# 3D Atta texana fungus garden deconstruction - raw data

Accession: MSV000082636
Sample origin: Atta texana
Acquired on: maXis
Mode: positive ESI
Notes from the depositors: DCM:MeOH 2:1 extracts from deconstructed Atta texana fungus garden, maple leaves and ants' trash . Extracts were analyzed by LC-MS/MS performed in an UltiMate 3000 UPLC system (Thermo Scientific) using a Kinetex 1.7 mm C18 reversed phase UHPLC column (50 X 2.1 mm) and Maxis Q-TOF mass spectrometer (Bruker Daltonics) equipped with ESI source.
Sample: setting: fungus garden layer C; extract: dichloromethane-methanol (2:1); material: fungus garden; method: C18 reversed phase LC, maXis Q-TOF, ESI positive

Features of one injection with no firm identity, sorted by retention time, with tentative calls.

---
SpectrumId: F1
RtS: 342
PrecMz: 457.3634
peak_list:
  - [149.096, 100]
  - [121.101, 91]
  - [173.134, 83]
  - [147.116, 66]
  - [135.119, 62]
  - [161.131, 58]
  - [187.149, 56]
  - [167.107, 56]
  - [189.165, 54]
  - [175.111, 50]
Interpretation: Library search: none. No confident formula. Small ions: 149.096 C10H13O+.

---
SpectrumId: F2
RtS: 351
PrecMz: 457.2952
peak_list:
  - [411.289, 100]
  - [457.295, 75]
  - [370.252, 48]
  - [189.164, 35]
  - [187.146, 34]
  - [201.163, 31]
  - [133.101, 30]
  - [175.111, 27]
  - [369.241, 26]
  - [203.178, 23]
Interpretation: Likely formula C28H40O5 ([M+H]+, ion C28H41O5+). A better scan would help confirm this.
Peak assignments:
  175.111: C12H15O+
  189.164: C14H21+
  201.163: C15H21+
  369.241: C24H33O3+ (C4H8O2 lost)
  370.252: C24H34O3+•
  411.289: C27H39O3+ (CH2O2 lost)
  457.295: C28H41O5+ precursor

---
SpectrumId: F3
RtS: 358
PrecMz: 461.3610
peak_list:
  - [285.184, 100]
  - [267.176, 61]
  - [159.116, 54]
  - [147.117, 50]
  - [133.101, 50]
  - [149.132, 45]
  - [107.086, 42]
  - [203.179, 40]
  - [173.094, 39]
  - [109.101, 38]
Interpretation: Ion formula probably C29H49O4+.
Peak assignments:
  107.086: C8H11+
  109.101: C8H13+
  149.132: C11H17+
  159.116: C12H15+
  203.179: C15H23+

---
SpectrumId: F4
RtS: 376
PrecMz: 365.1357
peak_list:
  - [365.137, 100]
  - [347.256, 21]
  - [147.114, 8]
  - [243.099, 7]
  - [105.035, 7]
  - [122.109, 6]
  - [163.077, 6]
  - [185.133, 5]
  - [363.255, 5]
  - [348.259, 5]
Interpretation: Ion formula probably C20H22NaO5+.

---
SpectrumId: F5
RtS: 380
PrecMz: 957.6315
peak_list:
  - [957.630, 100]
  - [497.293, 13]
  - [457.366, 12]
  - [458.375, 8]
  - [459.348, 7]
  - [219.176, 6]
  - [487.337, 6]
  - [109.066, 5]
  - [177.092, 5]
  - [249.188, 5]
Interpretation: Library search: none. No confident formula. Small ions: 109.066 C7H9O+.

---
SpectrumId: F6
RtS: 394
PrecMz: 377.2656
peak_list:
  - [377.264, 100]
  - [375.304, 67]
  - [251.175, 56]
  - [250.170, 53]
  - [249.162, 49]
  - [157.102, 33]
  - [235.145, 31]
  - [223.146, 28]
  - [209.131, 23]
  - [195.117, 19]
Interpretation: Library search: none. No confident formula.

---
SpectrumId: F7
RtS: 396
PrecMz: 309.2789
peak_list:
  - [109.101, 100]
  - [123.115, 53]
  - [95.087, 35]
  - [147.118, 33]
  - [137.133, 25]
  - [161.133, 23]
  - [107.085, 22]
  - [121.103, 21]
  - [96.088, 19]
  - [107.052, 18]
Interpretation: Composition C20H37O2+; not identified further.

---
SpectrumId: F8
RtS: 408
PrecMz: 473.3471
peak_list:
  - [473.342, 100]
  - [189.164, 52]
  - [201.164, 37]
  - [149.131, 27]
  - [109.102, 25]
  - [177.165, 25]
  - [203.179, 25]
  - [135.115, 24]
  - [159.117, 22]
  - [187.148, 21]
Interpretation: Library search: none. No confident formula. Small ions: 159.117 C12H15+, 109.102 C8H13+.

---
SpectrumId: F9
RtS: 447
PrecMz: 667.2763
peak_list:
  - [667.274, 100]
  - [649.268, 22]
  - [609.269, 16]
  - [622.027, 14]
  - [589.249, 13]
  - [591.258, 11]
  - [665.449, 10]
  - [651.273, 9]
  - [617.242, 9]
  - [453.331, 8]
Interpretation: Ion formula probably C37H39N4O8+.

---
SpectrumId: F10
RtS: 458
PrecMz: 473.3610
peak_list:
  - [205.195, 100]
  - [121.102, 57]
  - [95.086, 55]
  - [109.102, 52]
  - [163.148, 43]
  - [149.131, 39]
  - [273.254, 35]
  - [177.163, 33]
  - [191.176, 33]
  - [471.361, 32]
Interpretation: Composition C30H49O4+; not identified further.

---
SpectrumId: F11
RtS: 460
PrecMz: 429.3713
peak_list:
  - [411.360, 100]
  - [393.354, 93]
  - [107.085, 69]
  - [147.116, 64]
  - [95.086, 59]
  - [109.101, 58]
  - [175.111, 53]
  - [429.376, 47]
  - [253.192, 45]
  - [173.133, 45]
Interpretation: Composition C29H49O2+; not identified further.

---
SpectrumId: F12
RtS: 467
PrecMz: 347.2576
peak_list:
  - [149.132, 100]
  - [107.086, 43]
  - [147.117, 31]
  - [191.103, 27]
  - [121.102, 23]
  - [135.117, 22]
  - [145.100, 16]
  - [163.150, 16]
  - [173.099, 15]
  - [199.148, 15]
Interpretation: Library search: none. No confident formula. Small ions: 149.132 C11H17+, 135.117 C10H15+.

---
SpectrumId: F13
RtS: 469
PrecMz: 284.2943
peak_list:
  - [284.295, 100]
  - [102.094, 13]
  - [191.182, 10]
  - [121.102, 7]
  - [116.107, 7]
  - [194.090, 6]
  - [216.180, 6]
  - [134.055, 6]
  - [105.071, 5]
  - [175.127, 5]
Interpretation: Ion formula probably C18H38NO+.

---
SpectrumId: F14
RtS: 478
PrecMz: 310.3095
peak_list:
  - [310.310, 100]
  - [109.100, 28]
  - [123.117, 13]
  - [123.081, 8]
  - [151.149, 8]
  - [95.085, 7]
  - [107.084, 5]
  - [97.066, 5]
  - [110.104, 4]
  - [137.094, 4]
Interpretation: Ion formula probably C20H40NO+.
Peak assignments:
  95.085: C7H11+
  107.084: C8H11+
  109.100: C8H13+
  123.081: C8H11O+ (C12H29N lost)
  123.117: C9H15+ (C11H25NO lost)
  310.310: C20H40NO+ precursor

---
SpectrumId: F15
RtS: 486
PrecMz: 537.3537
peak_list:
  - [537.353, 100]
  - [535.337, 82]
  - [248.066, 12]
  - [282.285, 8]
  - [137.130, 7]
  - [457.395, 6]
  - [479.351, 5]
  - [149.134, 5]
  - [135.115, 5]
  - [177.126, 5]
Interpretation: Ion formula probably C32H50NaO5+.

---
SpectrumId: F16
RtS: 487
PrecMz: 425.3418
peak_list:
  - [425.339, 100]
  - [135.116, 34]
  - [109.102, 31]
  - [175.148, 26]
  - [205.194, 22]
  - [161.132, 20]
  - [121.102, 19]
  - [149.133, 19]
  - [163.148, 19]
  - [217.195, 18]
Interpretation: Composition C29H45O2+; not identified further.

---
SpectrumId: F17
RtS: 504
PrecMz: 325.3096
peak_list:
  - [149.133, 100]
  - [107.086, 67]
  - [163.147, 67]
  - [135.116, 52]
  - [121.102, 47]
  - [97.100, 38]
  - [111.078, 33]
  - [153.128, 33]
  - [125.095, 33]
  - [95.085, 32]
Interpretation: Likely formula C21H40O2 ([M+H]+, ion C21H41O2+).
Peak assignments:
  95.085: C7H11+
  107.086: C8H11+
  125.095: C8H13O+
  135.116: C10H15+ (C11H26O2 lost)
  149.133: C11H17+ (C10H24O2 lost)
  153.128: C10H17O+ (C11H24O lost)

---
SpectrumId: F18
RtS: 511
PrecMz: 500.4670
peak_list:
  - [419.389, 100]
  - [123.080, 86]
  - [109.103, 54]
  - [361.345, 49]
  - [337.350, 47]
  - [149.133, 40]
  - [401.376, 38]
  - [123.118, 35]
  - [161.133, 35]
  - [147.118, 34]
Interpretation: Ion formula probably C30H62NO4+.

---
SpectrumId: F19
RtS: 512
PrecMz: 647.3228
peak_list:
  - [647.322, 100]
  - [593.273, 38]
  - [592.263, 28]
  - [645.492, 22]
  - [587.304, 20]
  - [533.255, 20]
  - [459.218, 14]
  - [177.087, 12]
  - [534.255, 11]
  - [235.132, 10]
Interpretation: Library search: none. No confident formula. Neutral losses: C2H4O2 to 587.304.

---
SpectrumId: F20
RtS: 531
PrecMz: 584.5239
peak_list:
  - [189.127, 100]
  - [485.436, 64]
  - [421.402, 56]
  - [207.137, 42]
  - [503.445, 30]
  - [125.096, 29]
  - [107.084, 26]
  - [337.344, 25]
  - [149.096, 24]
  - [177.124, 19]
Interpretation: Likely formula C35H66O5 ([M+NH4]+, ion C35H70NO5+). A better scan would help confirm this.
Peak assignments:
  125.096: C8H13O+
  149.096: C10H13O+
  189.127: C13H17O+
  207.137: C13H19O2+
  421.402: C28H53O2+ (C7H17NO3 lost)
  485.436: C33H57O2+ (C2H13NO3 lost)
  503.445: C33H59O3+ (C2H11NO2 lost)

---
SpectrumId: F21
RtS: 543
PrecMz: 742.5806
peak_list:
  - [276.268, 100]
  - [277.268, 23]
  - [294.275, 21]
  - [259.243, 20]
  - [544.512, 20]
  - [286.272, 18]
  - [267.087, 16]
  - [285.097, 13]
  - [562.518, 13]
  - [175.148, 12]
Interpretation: Likely the lipid HexCer 36:2;O3 (C42H79NO9, [M+H]+).
Peak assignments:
  175.148: C13H19+
  259.243: C19H31+
  267.087: C13H15O6+
  276.268: C19H34N+
  285.097: C13H17O7+
  286.272: C17H36NO2+
  562.518: C36H68NO3+ (C6H12O6 lost)

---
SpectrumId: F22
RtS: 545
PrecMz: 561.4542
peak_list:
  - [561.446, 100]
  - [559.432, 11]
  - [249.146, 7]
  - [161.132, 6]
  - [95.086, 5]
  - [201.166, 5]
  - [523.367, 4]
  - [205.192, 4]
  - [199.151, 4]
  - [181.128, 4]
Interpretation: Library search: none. No confident formula. Small ions: 161.132 C12H17+, 95.086 C7H11+.

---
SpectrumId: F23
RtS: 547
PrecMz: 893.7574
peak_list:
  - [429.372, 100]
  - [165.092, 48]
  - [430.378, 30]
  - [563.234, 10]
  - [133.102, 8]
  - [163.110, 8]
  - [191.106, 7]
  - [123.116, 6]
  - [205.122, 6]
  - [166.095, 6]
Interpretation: Composition C58H101O6+; not identified further. A better scan would help confirm this.
Peak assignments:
  123.116: C9H15+
  165.092: C10H13O2+
  191.106: C12H15O2+
  205.122: C13H17O2+
  429.372: C29H49O2+

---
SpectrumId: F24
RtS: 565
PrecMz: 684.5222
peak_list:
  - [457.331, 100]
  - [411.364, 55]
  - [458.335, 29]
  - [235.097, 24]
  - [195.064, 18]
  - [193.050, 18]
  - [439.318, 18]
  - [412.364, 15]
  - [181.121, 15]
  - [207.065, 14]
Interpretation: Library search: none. No confident formula.

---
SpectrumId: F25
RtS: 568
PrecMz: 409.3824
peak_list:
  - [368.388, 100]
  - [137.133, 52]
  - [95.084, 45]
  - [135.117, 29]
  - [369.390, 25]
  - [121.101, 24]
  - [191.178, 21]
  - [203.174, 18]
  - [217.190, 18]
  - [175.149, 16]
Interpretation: Composition C30H49+; not identified further. A better scan would help confirm this.

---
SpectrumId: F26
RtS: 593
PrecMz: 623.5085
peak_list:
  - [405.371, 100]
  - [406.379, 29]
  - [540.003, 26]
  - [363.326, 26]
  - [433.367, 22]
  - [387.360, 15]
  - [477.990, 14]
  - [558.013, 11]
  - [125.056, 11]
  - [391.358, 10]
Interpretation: Ion formula probably C37H68NO6+. The selected precursor is its M+1 isotope peak.

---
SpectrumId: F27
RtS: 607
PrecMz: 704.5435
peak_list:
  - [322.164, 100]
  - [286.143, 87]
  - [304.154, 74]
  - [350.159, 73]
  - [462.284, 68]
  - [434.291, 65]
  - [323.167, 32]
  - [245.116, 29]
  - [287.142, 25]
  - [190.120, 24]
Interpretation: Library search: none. Candidate ion formulas, none certain: C42H74NO7+ 0.75. If right, neutral C42H73NO7, [M+H]+. Assuming C42H74NO7+: assigned ions: 462.284 C26H40NO6+, 434.291 C25H40NO5+, 350.159 C18H24NO6+, 322.164 C17H24NO5+, 304.154 C17H22NO4+, 287.142 C21H19O+, 286.143 C17H20NO3+, 245.116 C15H17O3+.

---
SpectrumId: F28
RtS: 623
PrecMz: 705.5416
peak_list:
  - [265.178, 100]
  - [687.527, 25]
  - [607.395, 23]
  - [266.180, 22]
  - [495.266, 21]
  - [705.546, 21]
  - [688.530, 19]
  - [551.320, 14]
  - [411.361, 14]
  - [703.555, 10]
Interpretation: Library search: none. No confident formula.

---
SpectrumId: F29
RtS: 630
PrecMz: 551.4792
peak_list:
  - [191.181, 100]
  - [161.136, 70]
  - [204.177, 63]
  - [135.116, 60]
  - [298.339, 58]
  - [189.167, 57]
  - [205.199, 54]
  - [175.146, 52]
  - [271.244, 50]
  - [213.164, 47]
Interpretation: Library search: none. No confident formula. Small ions: 135.116 C10H15+.

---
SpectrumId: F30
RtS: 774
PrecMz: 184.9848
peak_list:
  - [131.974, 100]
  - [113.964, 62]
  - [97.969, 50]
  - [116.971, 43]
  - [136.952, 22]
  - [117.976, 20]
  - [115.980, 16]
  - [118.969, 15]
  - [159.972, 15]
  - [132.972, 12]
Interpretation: Reads as inorganic or metal-containing ion.
